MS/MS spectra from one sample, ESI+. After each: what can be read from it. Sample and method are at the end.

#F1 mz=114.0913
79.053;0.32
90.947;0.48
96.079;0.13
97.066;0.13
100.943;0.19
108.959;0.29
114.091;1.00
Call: Likely formula C6H11NO ([M+H]+, ion C6H12NO+). Eluted at 141 s.

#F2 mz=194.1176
82.057;0.07
84.960;0.07
90.948;0.11
100.970;0.06
102.950;0.09
105.046;0.09
107.049;0.63 C7H7O+ loss of C4H9NO
135.044;1.00 C8H7O2+ loss of C3H9N
148.111;0.07 C10H14N+ loss of CH2O2
194.119;0.24 precursor
Call: Ion formula C11H16NO2+; adduct and structure open. A better scan would help confirm this. Confidence 0.98. Eluted at 136 s.

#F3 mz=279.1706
84.081;0.15 C5H10N+
86.096;0.25 C5H12N+
93.068;0.16 C7H9+
103.056;0.30 C8H7+
107.049;0.24 C7H7O+
120.081;1.00 C8H10N+
129.047;0.24
146.057;0.22
184.071;0.23
214.074;0.17
Call: Tentatively H-Leu-Phe-OH, CC(C)CC(N)C(=O)NC(Cc1ccccc1)C(=O)O or a related isomer (C15H22N2O3, [M+H]+). Likely class: Carboxylic acids and derivatives. Confidence 0.56. Eluted at 151 s.

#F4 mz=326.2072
84.044;0.42 C4H6NO+
84.082;0.90 C5H10N+
86.097;1.00 C5H12N+
108.069;0.26
110.071;0.80 C5H8N3+
116.070;0.30 C5H10NO2+
120.079;0.47 C8H10N+
134.047;0.66
213.124;0.67 C10H17N2O3+
326.207;0.27 precursor
Call: Likely formula C16H27N3O4 ([M+H]+, ion C16H28N3O4+). A better scan would help confirm this. Confidence 0.75. Eluted at 142 s.
Possible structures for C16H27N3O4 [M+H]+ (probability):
  Ile-Pro-Pro, CCC(C)C(N)C(=O)N1CCCC1C(=O)N1CCCC1C(=O)O: 0.28
  Leu-Pro-Pro, CC(C)CC(N)C(=O)N1CCCC1C(=O)N1CCCC1C(=O)O: 0.17
  other: 0.55

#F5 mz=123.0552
78.034;0.12 C5H4N+ loss of CH3NO
80.049;0.73 C5H6N+ loss of HNCO
96.044;0.15 C5H6NO+ loss of HCN
106.027;0.04
123.055;1.00 precursor
Call: [M+H]+ of C6H6N2O, probably Nicotinamide, NC(=O)c1cccnc1. Confidence 0.90. Eluted at 108 s.
Possible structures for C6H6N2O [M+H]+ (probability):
  Nicotinamide, NC(=O)c1cccnc1: 0.90
  other: 0.10

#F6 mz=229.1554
80.013;0.09 C4H2NO+
86.096;1.00 C5H12N+
87.098;0.10
90.947;0.13
94.063;0.07
113.108;0.11 C6H13N2+
116.073;0.43
118.945;0.08
153.961;0.11
229.156;0.11 precursor
Call: Likely formula C11H20N2O3 ([M+H]+, ion C11H21N2O3+). Likely class: Carboxylic acids and derivatives. Confidence 0.78. Eluted at 137 s.
Possible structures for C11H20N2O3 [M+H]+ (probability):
  Leucylproline, CC(C)CC(N)C(=O)N1CCCC1C(=O)O: 0.14
  H-Ile-Pro-OH, CCC(C)C(N)C(=O)N1CCCC1C(=O)O: 0.04
  CC=C(NC(=O)C(N)CC(C)C)C(=O)OC (in silico): 0.03
  other: 0.79

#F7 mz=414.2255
84.044;0.15 C4H6NO+
84.079;0.26 C5H10N+
86.096;0.86 C5H12N+
98.983;0.24 H4O4P+
104.108;0.33 C5H14NO+
124.999;0.72 C2H6O4P+
127.032;0.15
184.074;1.00 C5H15NO4P+
412.211;0.19
414.231;0.28
Call: Best ion formula, uncertain: C17H37NO8P+. Confidence 0.51. Eluted at 151 s.

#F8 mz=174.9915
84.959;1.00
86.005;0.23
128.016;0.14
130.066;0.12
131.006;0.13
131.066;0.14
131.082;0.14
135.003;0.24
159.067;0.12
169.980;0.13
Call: Reads as inorganic or metal-containing ion. A better scan would help confirm this. Confidence 0.75. Eluted at 94 s.

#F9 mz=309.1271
86.007;0.13 C3H4NS+
86.069;0.12
87.025;0.13 C4H7S+
91.055;1.00 C7H7+
93.068;0.15 C7H9+
95.051;0.13
128.041;0.18
129.052;0.16
130.100;0.12
201.130;0.13
Call: Tentatively benzylpenilloic acid, CC1(C)SC(CNC(=O)Cc2ccccc2)NC1C(=O)O (C15H20N2O3S, [M+H]+). A better scan would help confirm this. Confidence 0.65. Eluted at 155 s.
Possible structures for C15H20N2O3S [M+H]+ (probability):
  benzylpenilloic acid, CC1(C)SC(CNC(=O)Cc2ccccc2)NC1C(=O)O: 0.65
  other: 0.35

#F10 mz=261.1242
85.029;0.43 C4H5O2+
86.095;0.36 C5H12N+
107.050;0.51 C7H7O+
113.071;0.28 C5H9N2O+
120.081;1.00 C8H10N+
155.081;0.22 C7H11N2O2+
170.069;0.37
216.066;0.23 C12H10NO3+ loss of C2H7N
217.077;0.82
219.088;0.40
Call: Best ion formula, uncertain: C14H17N2O3+. Confidence 0.66. Eluted at 149 s.
Possible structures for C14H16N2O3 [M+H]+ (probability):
  cyclo(tyrosyl-prolyl), O=C1NC(Cc2ccc(O)cc2)C(=O)N2CCCC12: 0.36
  other: 0.64

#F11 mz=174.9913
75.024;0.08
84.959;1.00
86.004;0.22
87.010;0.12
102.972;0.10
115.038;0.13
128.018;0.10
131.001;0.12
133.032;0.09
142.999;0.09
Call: Reads as inorganic or metal-containing ion. A better scan would help confirm this. Confidence 0.74. Eluted at 108 s.

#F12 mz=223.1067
77.005;0.28
90.948;0.23
91.053;0.19 C7H7+
108.914;0.16
110.978;0.21
118.040;0.25
120.065;0.19 C4H10NO3+
120.081;1.00 C8H10N+
149.014;0.18
174.960;0.17
Call: Likely formula C11H14N2O3 ([M+H]+, ion C11H15N2O3+). A better scan would help confirm this. Confidence 0.86. Eluted at 107 s.
Possible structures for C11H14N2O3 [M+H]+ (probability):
  Glycyl-phenylalanine, NCC(=O)NC(Cc1ccccc1)C(=O)O: 0.07
  2-(methylcarbamoylamino)-3-phenylpropanoic acid, CNC(=O)NC(Cc1ccccc1)C(=O)O: 0.05
  other: 0.88

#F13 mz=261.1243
86.096;0.17 C5H12N+
91.052;0.24
98.059;0.30 C5H8NO+
103.055;0.13 C8H7+
105.046;0.12 C6H5N2+
107.049;1.00 C7H7O+
113.070;0.19 C5H9N2O+
120.081;0.67 C8H10N+
136.074;0.38
261.124;0.31 precursor
Call: Likely cyclo(tyrosyl-prolyl), O=C1NC(Cc2ccc(O)cc2)C(=O)N2CCCC12 or a close isomer (C14H16N2O3, [M+H]+). Likely class: Carboxylic acids and derivatives. Confidence 0.82. Eluted at 144 s.
Possible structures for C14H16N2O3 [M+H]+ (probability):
  cyclo(tyrosyl-prolyl), O=C1NC(Cc2ccc(O)cc2)C(=O)N2CCCC12: 0.82
  O=C1NC2CCCN(C2=O)C1Cc1ccc(O)cc1: 0.07
  other: 0.11

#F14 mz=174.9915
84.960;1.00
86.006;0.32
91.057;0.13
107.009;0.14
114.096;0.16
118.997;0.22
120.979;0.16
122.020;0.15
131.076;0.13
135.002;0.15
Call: Reads as inorganic or metal-containing ion. A better scan would help confirm this. Confidence 0.75. Eluted at 98 s.

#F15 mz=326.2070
84.081;0.27 C5H10N+
86.096;0.48 C5H12N+
108.068;0.39
110.071;0.48 C5H8N3+
120.081;0.22 C8H10N+
134.048;1.00
175.075;0.27 C11H11O2+
213.125;0.35 C10H17N2O3+
215.141;0.21 C10H19N2O3+
247.119;0.73
Call: Best ion formula, uncertain: C16H28N3O4+. A better scan would help confirm this. Confidence 0.70. Eluted at 144 s.
Possible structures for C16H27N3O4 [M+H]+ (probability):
  Ile-Pro-Pro, CCC(C)C(N)C(=O)N1CCCC1C(=O)N1CCCC1C(=O)O: 0.24
  Leu-Pro-Pro, CC(C)CC(N)C(=O)N1CCCC1C(=O)N1CCCC1C(=O)O: 0.15
  other: 0.61

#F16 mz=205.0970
91.053;0.14 C7H7+
93.071;0.15 C7H9+
115.053;0.22 C9H7+ loss of C2H6N2O2
118.064;1.00 C8H8N+ loss of C3H5NO2
119.057;0.14
132.078;0.23
144.080;0.31 C10H10N+ loss of CH3NO2
146.058;0.39
155.060;0.16 C10H7N2+ loss of CH6O2
188.071;0.21 C11H10NO2+ loss of NH3
Call: Likely formula C11H12N2O2 ([M+H]+, ion C11H13N2O2+). Likely class: Indoles and derivatives. Confidence 0.90. Eluted at 119 s.
Possible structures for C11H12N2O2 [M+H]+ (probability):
  Tryptophan, NC(Cc1c[nH]c2ccccc12)C(=O)O: 0.39
  other: 0.61

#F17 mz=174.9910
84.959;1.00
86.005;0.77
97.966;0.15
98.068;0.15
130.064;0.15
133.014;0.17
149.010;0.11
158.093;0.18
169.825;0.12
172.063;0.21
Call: Reads as inorganic or metal-containing ion. A better scan would help confirm this. Confidence 0.75. Eluted at 97 s.

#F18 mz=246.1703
85.029;1.00 C4H5O2+
120.007;0.15
120.079;0.29
125.076;0.15
146.060;0.12
152.108;0.21 C9H14NO+ loss of C3H10O3
167.064;0.16
174.124;0.13
197.128;0.19
246.172;0.13 precursor
Call: Best ion formula, uncertain: C12H24NO4+. Confidence 0.55. Eluted at 155 s.

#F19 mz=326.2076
84.044;0.24 C4H6NO+
84.081;0.55 C5H10N+
86.097;0.54 C5H12N+
108.068;0.24
110.073;0.39
116.070;0.21 C5H10NO2+
120.081;0.56 C8H10N+
134.048;0.83
213.126;0.39
247.120;1.00
Call: Likely formula C16H27N3O4 ([M+H]+, ion C16H28N3O4+). A better scan would help confirm this. Confidence 0.76. Eluted at 143 s.
Possible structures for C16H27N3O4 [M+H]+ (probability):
  Ile-Pro-Pro, CCC(C)C(N)C(=O)N1CCCC1C(=O)N1CCCC1C(=O)O: 0.28
  Leu-Pro-Pro, CC(C)CC(N)C(=O)N1CCCC1C(=O)N1CCCC1C(=O)O: 0.17
  other: 0.55

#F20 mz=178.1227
84.081;0.06 C5H10N+ loss of C6H6O
86.094;0.06
91.054;1.00 C7H7+ loss of C4H9NO
92.059;0.06
119.048;0.32 C8H7O+ loss of C3H9N
122.081;0.06
133.080;0.06
141.026;0.06
163.120;0.06
178.123;0.25 precursor
Call: Ion formula C11H16NO+; adduct and structure open. A better scan would help confirm this. Confidence 0.97. Eluted at 138 s.

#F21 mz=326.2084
84.045;0.57 C4H6NO+
84.081;0.85 C5H10N+
86.096;1.00 C5H12N+
110.072;0.67 C5H8N3+
116.071;0.68 C5H10NO2+
120.081;0.46 C8H10N+
129.102;0.32 C6H13N2O+
134.049;0.21
213.126;0.97
247.117;0.32
Call: Likely formula C16H27N3O4 ([M+H]+, ion C16H28N3O4+). A better scan would help confirm this. Confidence 0.74. Eluted at 141 s.
Possible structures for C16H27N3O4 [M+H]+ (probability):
  Ile-Pro-Pro, CCC(C)C(N)C(=O)N1CCCC1C(=O)N1CCCC1C(=O)O: 0.28
  Leu-Pro-Pro, CC(C)CC(N)C(=O)N1CCCC1C(=O)N1CCCC1C(=O)O: 0.17
  other: 0.55

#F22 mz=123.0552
78.034;0.16 C5H4N+ loss of CH3NO
80.049;0.72 C5H6N+ loss of HNCO
96.045;0.14 C5H6NO+ loss of HCN
123.055;1.00 precursor
Call: [M+H]+ of C6H6N2O, probably Nicotinamide, NC(=O)c1cccnc1. Likely class: Pyridines and derivatives. Confidence 0.90. Eluted at 114 s.
Possible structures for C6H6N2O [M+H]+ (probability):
  Nicotinamide, NC(=O)c1cccnc1: 0.90
  other: 0.10

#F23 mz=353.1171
84.045;0.37 C4H6NO+
87.025;0.28 C4H7S+
91.054;1.00 C7H7+
94.068;0.30
114.035;0.37
128.052;0.70 C6H10NS+
136.076;0.31 C8H10NO+
160.043;0.38 C6H10NO2S+
162.125;0.20
174.058;0.24 C7H12NO2S+
Call: Likely formula C16H20N2O5S ([M+H]+, ion C16H21N2O5S+). Confidence 0.74. Eluted at 155 s.
Possible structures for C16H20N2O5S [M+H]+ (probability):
  Benzylpenicilloic acid, CC1(C)SC(C(NC(=O)Cc2ccccc2)C(=O)O)NC1C(=O)O: 0.39
  CC1(C)C(C(=O)O)N2C(=O)C(NC(=O)Cc3ccccc3)C2[SH]1O: 0.08
  CC1(C)SC(C(C=O)NC(=O)C(O)c2ccccc2)NC1C(=O)O (in silico): 0.03
  other: 0.50

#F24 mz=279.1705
84.082;0.08 C5H10N+
86.097;0.72 C5H12N+
92.049;0.06 C6H6N+
93.068;0.11
94.075;0.07
103.054;0.37 C8H7+
107.050;0.11 C7H7O+
118.065;0.07 C8H8N+
120.080;1.00 C8H10N+
121.082;0.09
Call: Tentatively H-Leu-Phe-OH, CC(C)CC(N)C(=O)NC(Cc1ccccc1)C(=O)O or a related isomer (C15H22N2O3, [M+H]+). Likely class: Carboxylic acids and derivatives. Confidence 0.69. Eluted at 146 s.
Possible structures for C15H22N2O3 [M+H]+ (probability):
  H-Leu-Phe-OH, CC(C)CC(N)C(=O)NC(Cc1ccccc1)C(=O)O: 0.16
  H-Ile-Phe, CCC(C)C(N)C(=O)NC(Cc1ccccc1)C(=O)O: 0.10
  other: 0.74

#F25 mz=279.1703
86.096;0.83 C5H12N+
91.053;0.14 C7H7+
93.046;0.05 C5H5N2+
103.055;0.20 C8H7+
105.045;0.05 C6H5N2+
120.080;1.00 C8H10N+
132.100;0.04
138.052;0.05
141.051;0.04
178.031;0.04
Call: Likely H-Ile-Phe, CCC(C)C(N)C(=O)NC(Cc1ccccc1)C(=O)O or a close isomer (C15H22N2O3, [M+H]+). Likely class: Carboxylic acids and derivatives. Confidence 0.77. Eluted at 147 s.
Possible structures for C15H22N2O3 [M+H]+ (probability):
  H-Leu-Phe-OH, CC(C)CC(N)C(=O)NC(Cc1ccccc1)C(=O)O: 0.30
  H-Ile-Phe, CCC(C)C(N)C(=O)NC(Cc1ccccc1)C(=O)O: 0.12
  other: 0.58

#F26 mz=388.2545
84.044;0.22
84.080;0.62
86.096;1.00
89.060;0.26 C4H9O2+
110.071;0.22
120.080;0.26
129.101;0.22
133.086;0.17 C6H13O3+
136.078;0.20
371.226;0.24 C16H35O9+ loss of NH3
Call: Best ion formula, uncertain: C16H38NO9+. A better scan would help confirm this. Confidence 0.72. Eluted at 145 s.

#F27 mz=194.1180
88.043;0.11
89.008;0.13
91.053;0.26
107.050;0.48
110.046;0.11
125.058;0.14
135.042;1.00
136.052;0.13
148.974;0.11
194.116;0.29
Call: Best ion formula, uncertain: C11H16NO2+. Much of the strong signal is not assigned to this ion. Eluted at 137 s.

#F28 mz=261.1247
84.081;0.23 C5H10N+
86.097;0.35 C5H12N+
91.054;0.37 C7H7+
98.061;0.36 C5H8NO+
103.054;0.23 C8H7+
107.048;1.00 C7H7O+
119.048;0.22 C8H7O+
120.080;0.46 C8H10N+
136.075;0.39 C8H10NO+
261.123;0.33 precursor
Call: Likely cyclo(tyrosyl-prolyl), O=C1NC(Cc2ccc(O)cc2)C(=O)N2CCCC12 or a close isomer (C14H16N2O3, [M+H]+). Likely class: Carboxylic acids and derivatives. Confidence 0.82. Eluted at 143 s.
Possible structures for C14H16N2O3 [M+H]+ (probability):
  cyclo(tyrosyl-prolyl), O=C1NC(Cc2ccc(O)cc2)C(=O)N2CCCC12: 0.82
  O=C1NC2CCCN(C2=O)C1Cc1ccc(O)cc1: 0.08
  other: 0.10

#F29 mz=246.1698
85.028;1.00 C4H5O2+
98.059;0.36 C5H8NO+
103.053;0.07 C8H7+
120.080;0.62 C8H10N+
126.077;0.09
153.064;0.09
154.073;0.38
188.099;0.08
197.126;0.12
217.133;0.11
Call: Best ion formula, uncertain: C12H24NO4+. Confidence 0.60. Eluted at 152 s.

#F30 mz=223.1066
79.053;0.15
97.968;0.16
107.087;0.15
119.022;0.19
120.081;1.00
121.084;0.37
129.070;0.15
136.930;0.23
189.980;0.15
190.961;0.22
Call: Ion formula C11H15N2O3+; adduct and structure open. A better scan would help confirm this. Much of the strong signal is not assigned to this ion. Eluted at 106 s.

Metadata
Organisms in the study include: Mus musculus, Trypanosoma cruzi
Acquired on: maXis
Study: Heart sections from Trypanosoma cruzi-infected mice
